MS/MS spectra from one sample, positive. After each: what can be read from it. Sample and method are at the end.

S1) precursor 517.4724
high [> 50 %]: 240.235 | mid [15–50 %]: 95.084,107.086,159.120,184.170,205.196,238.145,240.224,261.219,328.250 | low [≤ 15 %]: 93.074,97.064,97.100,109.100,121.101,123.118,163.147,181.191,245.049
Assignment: Small ions: 123.118 C9H15+, 121.101 C9H13+, 107.086 C8H11+, 97.100 C7H13+. No formula scored well. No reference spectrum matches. tR 482 s.

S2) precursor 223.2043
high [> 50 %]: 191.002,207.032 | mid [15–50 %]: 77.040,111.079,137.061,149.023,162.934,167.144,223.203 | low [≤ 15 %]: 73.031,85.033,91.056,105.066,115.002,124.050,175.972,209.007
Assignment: Likely siloxane background ion. Confidence 0.95. tR 476 s.

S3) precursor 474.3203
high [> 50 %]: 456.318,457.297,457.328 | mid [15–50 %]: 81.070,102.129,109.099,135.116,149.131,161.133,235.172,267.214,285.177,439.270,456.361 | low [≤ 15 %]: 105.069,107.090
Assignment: Tentative composition C28H44NO5+. tR 483 s.

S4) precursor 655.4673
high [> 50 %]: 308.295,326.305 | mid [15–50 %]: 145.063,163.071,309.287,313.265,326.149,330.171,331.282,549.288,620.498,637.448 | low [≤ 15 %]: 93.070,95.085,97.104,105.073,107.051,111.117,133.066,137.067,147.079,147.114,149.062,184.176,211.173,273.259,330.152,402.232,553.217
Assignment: Small ions: 95.085 C7H11+, 93.070 C7H9+. No formula scored well. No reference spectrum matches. tR 491 s.

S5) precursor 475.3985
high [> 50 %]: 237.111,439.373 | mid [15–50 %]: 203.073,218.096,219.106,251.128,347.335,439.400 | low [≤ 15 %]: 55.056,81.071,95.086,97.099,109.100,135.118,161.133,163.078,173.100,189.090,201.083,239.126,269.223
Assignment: Small ions: 161.133 C12H17+, 135.118 C10H15+, 95.086 C7H11+. No formula scored well. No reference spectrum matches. tR 476 s.

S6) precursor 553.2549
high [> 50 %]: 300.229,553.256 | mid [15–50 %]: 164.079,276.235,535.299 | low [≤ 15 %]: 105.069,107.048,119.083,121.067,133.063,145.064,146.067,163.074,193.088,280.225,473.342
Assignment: Tentative composition C33H38NaO6+. Another ion of the same compound would help confirm this. tR 485 s.

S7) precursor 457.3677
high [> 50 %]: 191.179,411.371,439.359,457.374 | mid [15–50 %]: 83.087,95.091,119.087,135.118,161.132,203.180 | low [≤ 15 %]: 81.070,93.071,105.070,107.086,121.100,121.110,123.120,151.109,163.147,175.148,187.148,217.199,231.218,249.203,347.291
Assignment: [M+H]+ of C30H48O3; a weak lead is Oleanolic acid, CC1(C)CCC2(C(=O)O)CCC3(C)C(=CCC4C5(C)CCC(O)C(C)(C)C5CCC43C)C2C1 or something close to it. Likely class: Prenol lipids. Confidence 0.51. tR 485 s.
Possible structures for C30H48O3 [M+H]+ (probability): 0.30 Betulinic Acid, C=C(C)C1CCC2(C(=O)O)CCC3(C)C(CCC4C5(C)CCC(O)C(C)(C)C5CCC43C)C12; 0.10 Oleanolic acid, CC1(C)CCC2(C(=O)O)CCC3(C)C(=CCC4C5(C)CCC(O)C(C)(C)C5CCC43C)C2C1; 0.07 Ursolic acid, CC1CCC2(C(=O)O)CCC3(C)C(=CCC4C5(C)CCC(O)C(C)(C)C5CCC43C)C2C1C; 0.05 28-oxoallobetulin, CC1(C)CCC23CCC4(C)C(CCC5C6(C)CCC(O)C(C)(C)C6CCC54C)C2C1OC3=O; 0.04 CC1(C)CCC2(C(=O)O)CCC3(C)C(=CCC4C3CCC3(C)C(C)(C)C(O)CCC43C)C2C1; 0.44 other
Peaks: 439.359 = C30H47O2+ loss of H2O; 203.180 = C15H23+; 191.179 = C14H23+; 187.148 = C14H19+; 175.148 = C13H19+; 161.132 = C12H17+; 135.118 = C10H15+; 119.087 = C9H11+; 107.086 = C8H11+; 105.070 = C8H9+; 93.071 = C7H9+; 83.087 = C6H11+; 81.070 = C6H9+

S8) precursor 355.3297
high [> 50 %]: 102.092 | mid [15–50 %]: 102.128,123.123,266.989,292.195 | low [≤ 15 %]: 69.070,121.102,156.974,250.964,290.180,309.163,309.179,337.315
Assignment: Small ions: 121.102 C9H13+, 102.128 C6H16N+, 102.092 C5H12NO+, 69.070 C5H9+. No formula scored well. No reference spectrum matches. tR 489 s.

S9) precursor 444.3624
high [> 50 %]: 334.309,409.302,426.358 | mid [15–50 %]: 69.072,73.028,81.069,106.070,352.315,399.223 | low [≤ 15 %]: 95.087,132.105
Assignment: Small ions: 95.087 C7H11+, 73.028 C3H5O2+. No formula scored well. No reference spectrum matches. tR 475 s.

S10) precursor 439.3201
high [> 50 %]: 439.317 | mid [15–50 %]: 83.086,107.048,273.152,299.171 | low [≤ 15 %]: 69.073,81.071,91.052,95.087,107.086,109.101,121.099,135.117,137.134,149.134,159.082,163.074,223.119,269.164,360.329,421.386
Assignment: Small ions: 149.134 C11H17+, 137.134 C10H17+, 107.086 C8H11+, 83.086 C6H11+. No formula scored well. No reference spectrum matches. tR 492 s.

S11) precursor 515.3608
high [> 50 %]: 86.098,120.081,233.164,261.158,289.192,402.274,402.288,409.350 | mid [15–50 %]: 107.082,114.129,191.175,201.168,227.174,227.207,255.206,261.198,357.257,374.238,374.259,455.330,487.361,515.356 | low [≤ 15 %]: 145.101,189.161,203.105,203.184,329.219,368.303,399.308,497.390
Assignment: Small ions: 120.081 C8H10N+, 114.129 C7H16N+, 86.098 C5H12N+. Possible markers: 120.081 (phenylalanine immonium), 86.098 (leucine or isoleucine immonium). No formula scored well. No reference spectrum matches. tR 477 s.

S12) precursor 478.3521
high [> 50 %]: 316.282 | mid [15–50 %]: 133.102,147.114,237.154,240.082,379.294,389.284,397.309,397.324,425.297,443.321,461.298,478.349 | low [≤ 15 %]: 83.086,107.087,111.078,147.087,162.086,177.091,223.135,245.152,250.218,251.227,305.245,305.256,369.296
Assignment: Small ions: 133.102 C10H13+, 83.086 C6H11+. No formula scored well. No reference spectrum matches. tR 479 s.

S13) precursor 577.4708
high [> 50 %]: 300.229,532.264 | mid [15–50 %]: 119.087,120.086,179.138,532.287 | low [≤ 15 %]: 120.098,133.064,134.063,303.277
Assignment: Ion formula C36H62N2NaO2+; adduct and structure open. Another ion of the same compound would help confirm this. tR 485 s.

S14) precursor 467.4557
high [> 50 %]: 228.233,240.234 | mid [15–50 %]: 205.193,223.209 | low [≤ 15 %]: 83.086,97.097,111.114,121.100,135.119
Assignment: Tentative composition C29H59N2O2+. Confidence 0.58. tR 481 s.
Peaks: 240.234 = C15H30NO+; 228.233 = C14H30NO+; 205.193 = C10H25N2O2+; 121.100 = C9H13+; 83.086 = C6H11+

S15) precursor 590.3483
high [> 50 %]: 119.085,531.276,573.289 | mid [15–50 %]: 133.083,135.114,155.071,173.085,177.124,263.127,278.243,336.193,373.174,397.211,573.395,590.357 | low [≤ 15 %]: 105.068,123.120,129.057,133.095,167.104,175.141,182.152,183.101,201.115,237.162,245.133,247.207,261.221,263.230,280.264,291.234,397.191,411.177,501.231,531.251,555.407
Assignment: Tentative composition C29H52NO11+. The call may need more than this one scan. tR 485 s.

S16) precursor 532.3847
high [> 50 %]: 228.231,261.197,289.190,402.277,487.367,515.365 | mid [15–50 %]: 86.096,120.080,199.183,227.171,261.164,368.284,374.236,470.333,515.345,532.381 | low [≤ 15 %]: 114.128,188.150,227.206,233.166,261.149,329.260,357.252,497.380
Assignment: Losses from the precursor: CH3NO to 487.367. Small ions: 114.128 C7H16N+, 86.096 C5H12N+. Possible markers: 86.096 (leucine or isoleucine immonium). No formula scored well. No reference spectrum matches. tR 478 s.

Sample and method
Source given for the study: unidentified soil organisms
MS platform: TripleTOF 5600
Study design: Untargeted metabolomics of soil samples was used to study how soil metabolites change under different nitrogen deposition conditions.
Method: positive mode, TripleTOF 5600
Material: soil
Dataset: Nitrogen deposition soil samples
Repository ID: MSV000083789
